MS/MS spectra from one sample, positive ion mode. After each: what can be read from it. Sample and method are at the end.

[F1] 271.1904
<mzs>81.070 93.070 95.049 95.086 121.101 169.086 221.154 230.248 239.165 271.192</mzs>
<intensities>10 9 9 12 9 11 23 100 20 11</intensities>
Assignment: C15H27O4+; most likely C15H26O4 as [M+H]+. No structure assigned. Some main peaks are unassigned, so the spectrum may be mixed. Observed at 9.5 min.

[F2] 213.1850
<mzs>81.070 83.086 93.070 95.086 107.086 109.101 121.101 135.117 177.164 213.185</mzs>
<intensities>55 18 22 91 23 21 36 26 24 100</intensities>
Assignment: C13H25O2+; most likely C13H24O2 as [M+H]+. No structure assigned. Estimated probability 0.89. Observed at 9.6 min.
Fragment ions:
213.185 C13H25O2+ (precursor)
177.164 C13H21+ loss of 2 H2O
135.117 C10H15+ loss of C3H10O2
109.101 C8H13+ loss of C5H12O2
107.086 C8H11+ loss of C5H14O2
95.086 C7H11+ loss of C6H14O2
93.070 C7H9+ loss of C6H16O2
83.086 C6H11+ loss of C7H14O2
81.070 C6H9+ loss of C7H16O2

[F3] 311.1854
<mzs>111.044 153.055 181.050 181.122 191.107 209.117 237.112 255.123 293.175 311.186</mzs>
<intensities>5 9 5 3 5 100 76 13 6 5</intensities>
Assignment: Best ion formula, uncertain: C17H27O5+. Estimated probability 0.83. Observed at 9.4 min.
Fragment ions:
311.186 C17H27O5+ (precursor)
293.175 C17H25O4+ loss of H2O
255.123 C13H19O5+ loss of C4H8
237.112 C13H17O4+ loss of C4H10O
209.117 C12H17O3+ loss of C5H10O2
191.107 C12H15O2+ loss of C5H12O3
181.050 C9H9O4+ loss of C8H18O
153.055 C8H9O3+ loss of C9H18O2
111.044 C6H7O2+

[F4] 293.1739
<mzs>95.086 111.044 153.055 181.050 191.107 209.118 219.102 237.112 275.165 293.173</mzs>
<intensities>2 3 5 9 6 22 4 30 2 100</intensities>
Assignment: Mass differences fit C4H8 to 237.112. By mass alone: 153.055 C8H9O3+, 111.044 C6H7O2+, 95.086 C7H11+. Observed at 9.4 min.

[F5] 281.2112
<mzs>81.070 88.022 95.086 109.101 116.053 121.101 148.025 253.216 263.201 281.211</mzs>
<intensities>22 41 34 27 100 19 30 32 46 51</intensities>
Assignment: C17H29O3+; most likely C17H28O3 as [M+H]+. No structure assigned. Estimated probability 0.80. Observed at 9.9 min.
Fragment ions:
281.211 C17H29O3+ (precursor)
263.201 C17H27O2+ loss of H2O
253.216 C16H29O2+ loss of CO
121.101 C9H13+ loss of C8H16O3
109.101 C8H13+ loss of C9H16O3
95.086 C7H11+ loss of C10H18O3
81.070 C6H9+

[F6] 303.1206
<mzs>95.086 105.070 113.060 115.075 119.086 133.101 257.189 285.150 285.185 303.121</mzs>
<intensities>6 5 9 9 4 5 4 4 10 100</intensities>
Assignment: C15H20NaO5+; most likely C15H20O5 as [M+Na]+. No structure assigned. Estimated probability 0.94. Observed at 9.6 min.
Fragment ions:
303.121 C15H20NaO5+ (precursor)
133.101 C10H13+ loss of C5H7NaO5
119.086 C9H11+ loss of C6H9NaO5
115.075 C6H11O2+ loss of C9H9NaO3
113.060 C6H9O2+ loss of C9H11NaO3
105.070 C8H9+ loss of C7H11NaO5
95.086 C7H11+

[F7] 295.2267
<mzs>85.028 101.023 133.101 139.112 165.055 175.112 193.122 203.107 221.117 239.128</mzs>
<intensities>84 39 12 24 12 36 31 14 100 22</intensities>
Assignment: The ion is C18H31O3+. This scan alone may not settle the call. Estimated probability 0.97. Observed at 9.7 min.
Fragment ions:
193.122 C12H17O2+ loss of C6H14O
139.112 C9H15O+ loss of C9H16O2
133.101 C10H13+ loss of C8H18O3
101.023 C4H5O3+ loss of C14H26
85.028 C4H5O2+

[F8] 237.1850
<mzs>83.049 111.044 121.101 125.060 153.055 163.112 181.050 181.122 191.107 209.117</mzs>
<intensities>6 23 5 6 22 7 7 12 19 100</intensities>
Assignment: C15H25O2+; most likely C15H24O2 as [M+H]+. No structure assigned. Some main peaks are unassigned, so the spectrum may be mixed. Observed at 9.4 min.

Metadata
Source given for the study: environmental samples
Mass spectrometer: Q Exactive
Extract: solid phase extraction (PPL), methanol
Material: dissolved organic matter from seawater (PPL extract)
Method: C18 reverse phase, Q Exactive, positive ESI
Study: Lab ETNP 2017 and 2018
